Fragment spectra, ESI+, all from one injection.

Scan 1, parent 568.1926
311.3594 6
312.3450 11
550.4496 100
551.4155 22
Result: Likely siloxane background ion. A better scan would help confirm this. Estimated probability 0.93. Observed at 11.1 min.

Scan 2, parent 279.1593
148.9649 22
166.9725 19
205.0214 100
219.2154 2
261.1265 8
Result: Ion formula C16H23O4+; adduct and structure open. A better scan would help confirm this. Some main peaks are unassigned, so the spectrum may be mixed. Observed at 11.3 min.

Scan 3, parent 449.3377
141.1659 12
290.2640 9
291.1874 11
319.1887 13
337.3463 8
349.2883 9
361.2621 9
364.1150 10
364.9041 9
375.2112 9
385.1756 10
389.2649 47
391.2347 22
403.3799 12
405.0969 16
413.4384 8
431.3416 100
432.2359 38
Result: Ion formula probably C26H45N2O4+. A better scan would help confirm this. Observed at 11.4 min.

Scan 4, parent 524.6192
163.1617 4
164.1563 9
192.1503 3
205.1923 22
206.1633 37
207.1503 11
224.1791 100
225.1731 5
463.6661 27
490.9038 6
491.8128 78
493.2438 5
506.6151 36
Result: Likely inorganic or metal-containing ion. A better scan would help confirm this. Estimated probability 0.78. Observed at 11.7 min.

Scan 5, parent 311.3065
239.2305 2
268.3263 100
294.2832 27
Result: Ion formula probably C19H39N2O+. A better scan would help confirm this. Some main peaks are unassigned, so the spectrum may be mixed. Observed at 11.9 min.

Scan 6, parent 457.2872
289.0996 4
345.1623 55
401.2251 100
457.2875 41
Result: Ion C28H42O3P+, likely [M+H]+ of C28H41O3P; structure open. Estimated probability 0.71. Observed at 12.3 min.
Ranked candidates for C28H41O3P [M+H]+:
- CC(C)(C)c1cc(C(C)(C)C)c2op(O)oc3c(C(C)(C)C)cc(C(C)(C)C)cc3c2c1, p=0.27
- not listed, p=0.73
Annotated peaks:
- m/z 457.2875 precursor
- m/z 401.2251 C24H34O3P+
- m/z 345.1623 C20H26O3P+

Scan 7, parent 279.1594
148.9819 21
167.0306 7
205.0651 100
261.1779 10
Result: Ion formula C16H23O4+; adduct and structure open. A better scan would help confirm this. Some main peaks are unassigned, so the spectrum may be mixed. Observed at 12.4 min.

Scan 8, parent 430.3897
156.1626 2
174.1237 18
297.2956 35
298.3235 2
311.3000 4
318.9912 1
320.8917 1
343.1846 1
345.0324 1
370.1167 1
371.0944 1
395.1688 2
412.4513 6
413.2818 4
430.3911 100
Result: Ion formula C25H52NO4+; adduct and structure open. A better scan would help confirm this. Observed at 12.4 min.

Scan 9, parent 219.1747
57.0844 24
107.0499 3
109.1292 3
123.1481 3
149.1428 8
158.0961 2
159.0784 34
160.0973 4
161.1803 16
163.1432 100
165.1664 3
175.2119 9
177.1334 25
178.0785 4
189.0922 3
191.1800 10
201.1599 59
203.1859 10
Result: Ion formula probably C15H23O+. Observed at 12.4 min.

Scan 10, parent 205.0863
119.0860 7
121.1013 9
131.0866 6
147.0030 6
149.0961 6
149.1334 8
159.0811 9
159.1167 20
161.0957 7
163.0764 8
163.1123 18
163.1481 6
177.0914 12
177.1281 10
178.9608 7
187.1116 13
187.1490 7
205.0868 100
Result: Ion formula probably C12H13O3+. A better scan would help confirm this. Observed at 12.5 min.

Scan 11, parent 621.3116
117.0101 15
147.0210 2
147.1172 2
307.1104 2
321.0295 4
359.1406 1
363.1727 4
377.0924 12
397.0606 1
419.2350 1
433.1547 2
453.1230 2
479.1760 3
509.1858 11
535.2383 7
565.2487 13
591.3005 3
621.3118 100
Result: Ion C33H51O7P2+, likely [M+H]+ of C33H50O7P2; structure open. A better scan would help confirm this. Estimated probability 0.72. Observed at 12.9 min.
Ranked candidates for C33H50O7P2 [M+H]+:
- CC(C)(C)c1ccc(OP2OCC3(CO2)COP(=O)(Oc2ccc(C(C)(C)C)cc2C(C)(C)C)OC3)c(C(C)(C)C)c1, p=0.26
- CC(C)(C)c1ccc(OP2(=O)OCC3(CO2)COP(=O)(c2ccc(C(C)(C)C)cc2C(C)(C)C)OC3)c(C(C)(C)C)c1 (in silico), p=0.03
- not listed, p=0.71
Annotated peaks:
- m/z 621.3118 precursor
- m/z 591.3005 C32H49O6P2+
- m/z 565.2487 C29H43O7P2+
- m/z 535.2383 C28H41O6P2+
- m/z 509.1858 C25H35O7P2+
- m/z 479.1760 C24H33O6P2+
- m/z 453.1230 C21H27O7P2+
- m/z 433.1547 C19H31O7P2+
- m/z 397.0606 C17H19O7P2+
- m/z 377.0924 C15H23O7P2+
- m/z 363.1727 C20H28O4P+
- m/z 359.1406 C20H24O4P+
- m/z 321.0295 C11H15O7P2+
- m/z 307.1104 C16H20O4P+
- m/z 147.1172 C11H15+
- m/z 147.0210 C5H8O3P+

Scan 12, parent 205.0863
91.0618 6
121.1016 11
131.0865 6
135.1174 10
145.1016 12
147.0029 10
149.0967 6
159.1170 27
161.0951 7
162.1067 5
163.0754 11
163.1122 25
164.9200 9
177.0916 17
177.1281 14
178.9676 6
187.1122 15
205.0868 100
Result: Ion formula probably C12H13O3+. A better scan would help confirm this. Observed at 12.9 min.

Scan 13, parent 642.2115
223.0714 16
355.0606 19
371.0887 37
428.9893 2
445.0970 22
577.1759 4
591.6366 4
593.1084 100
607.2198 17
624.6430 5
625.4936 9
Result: Likely siloxane background ion. A better scan would help confirm this. Estimated probability 0.93. Observed at 13.1 min.

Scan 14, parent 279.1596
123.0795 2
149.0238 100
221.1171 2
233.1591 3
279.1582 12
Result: Ion C16H23O4+, likely [M+H]+ of C16H22O4; structure open. Likely class: Benzene and substituted derivatives. Estimated probability 0.96. Observed at 13.2 min.
Ranked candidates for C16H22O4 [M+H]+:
- Dibutyl phthalate, CCCCOC(=O)c1ccccc1C(=O)OCCCC, p=0.30
- Diisobutyl phthalate, CC(C)COC(=O)c1ccccc1C(=O)OCC(C)C, p=0.11
- MEHP, CCCCC(CC)COC(=O)c1ccccc1C(=O)O, p=0.07
- Octyl hydrogen phthalate, CCCCCCCCOC(=O)c1ccccc1C(=O)O, p=0.05
- not listed, p=0.47
Annotated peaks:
- m/z 279.1582 precursor
- m/z 149.0238 C8H5O3+

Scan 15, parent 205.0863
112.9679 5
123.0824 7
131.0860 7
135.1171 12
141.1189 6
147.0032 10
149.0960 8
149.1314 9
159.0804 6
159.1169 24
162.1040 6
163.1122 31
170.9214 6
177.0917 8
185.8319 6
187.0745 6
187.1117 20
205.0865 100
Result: Ion formula probably C12H13O3+. Observed at 13.3 min.

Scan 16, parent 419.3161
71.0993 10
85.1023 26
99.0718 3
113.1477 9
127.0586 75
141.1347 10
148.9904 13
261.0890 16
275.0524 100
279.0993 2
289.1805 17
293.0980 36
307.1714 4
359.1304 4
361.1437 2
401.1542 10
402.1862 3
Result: Ion formula probably C26H43O4+. Some main peaks are unassigned, so the spectrum may be mixed. Observed at 13.5 min.

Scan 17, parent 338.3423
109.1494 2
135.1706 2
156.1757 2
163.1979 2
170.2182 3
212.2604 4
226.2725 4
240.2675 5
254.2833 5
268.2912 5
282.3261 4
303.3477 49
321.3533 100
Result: Ion formula C22H44NO+; adduct and structure open. A better scan would help confirm this. Some main peaks are unassigned, so the spectrum may be mixed. Observed at 13.7 min.

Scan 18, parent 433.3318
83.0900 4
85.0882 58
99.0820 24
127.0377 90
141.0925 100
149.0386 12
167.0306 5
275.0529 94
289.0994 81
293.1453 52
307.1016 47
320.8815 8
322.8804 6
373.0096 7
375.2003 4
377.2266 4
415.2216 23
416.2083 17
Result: Ion formula probably C27H45O4+. A better scan would help confirm this. Some main peaks are unassigned, so the spectrum may be mixed. Observed at 13.9 min.

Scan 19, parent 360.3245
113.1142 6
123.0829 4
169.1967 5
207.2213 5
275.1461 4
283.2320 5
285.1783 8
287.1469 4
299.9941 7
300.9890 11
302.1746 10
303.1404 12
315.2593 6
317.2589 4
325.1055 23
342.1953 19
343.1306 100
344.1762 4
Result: Ion formula C22H43NNaO+; adduct and structure open. Another ion of the same compound would help confirm this. Observed at 14.0 min.

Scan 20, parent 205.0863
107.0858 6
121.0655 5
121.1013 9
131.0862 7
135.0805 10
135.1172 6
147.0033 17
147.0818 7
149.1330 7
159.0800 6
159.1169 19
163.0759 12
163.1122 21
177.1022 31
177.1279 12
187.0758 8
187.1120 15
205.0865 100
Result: Ion formula C12H13O3+; adduct and structure open. A better scan would help confirm this. Observed at 14.0 min.

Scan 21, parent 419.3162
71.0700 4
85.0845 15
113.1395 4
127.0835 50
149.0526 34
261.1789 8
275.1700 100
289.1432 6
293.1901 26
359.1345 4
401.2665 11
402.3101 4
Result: Ion formula C26H43O4+; adduct and structure open. A better scan would help confirm this. Some main peaks are unassigned, so the spectrum may be mixed. Observed at 14.1 min.

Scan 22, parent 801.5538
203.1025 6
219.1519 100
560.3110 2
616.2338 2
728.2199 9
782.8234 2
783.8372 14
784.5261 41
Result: Ion formula probably C48H73N4O6+. A better scan would help confirm this. Some main peaks are unassigned, so the spectrum may be mixed. Observed at 14.2 min.

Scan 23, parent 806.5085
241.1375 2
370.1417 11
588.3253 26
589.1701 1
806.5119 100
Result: Ion formula probably C48H69N3NaO6+. A better scan would help confirm this. Observed at 14.2 min.

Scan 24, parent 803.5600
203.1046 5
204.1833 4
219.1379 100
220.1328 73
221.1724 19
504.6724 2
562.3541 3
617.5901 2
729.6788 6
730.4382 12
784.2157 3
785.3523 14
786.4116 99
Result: Ion formula probably C48H73N4O6+. What was isolated is the M+2 isotope of that ion. Estimated probability 0.59. Observed at 14.2 min.

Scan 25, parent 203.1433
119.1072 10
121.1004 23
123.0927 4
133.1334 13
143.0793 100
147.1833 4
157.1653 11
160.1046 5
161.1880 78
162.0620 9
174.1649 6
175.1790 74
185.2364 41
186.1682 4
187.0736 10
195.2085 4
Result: Ion formula probably C14H19O+. A better scan would help confirm this. Observed at 14.2 min.

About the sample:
Acquired on: LTQ Velos ETD
Study design: Cerebrospinal fluid from patients with undiagnosed diseases, their relatives and a reference population of people with no known metabolic disease was analysed by lipidomics and metabolomics. Each patient is compared against the reference population to find outlying metabolites and lipids.
Method: LC-MS/MS lipidomics, positive mode
Run type: pooled QC
Dataset: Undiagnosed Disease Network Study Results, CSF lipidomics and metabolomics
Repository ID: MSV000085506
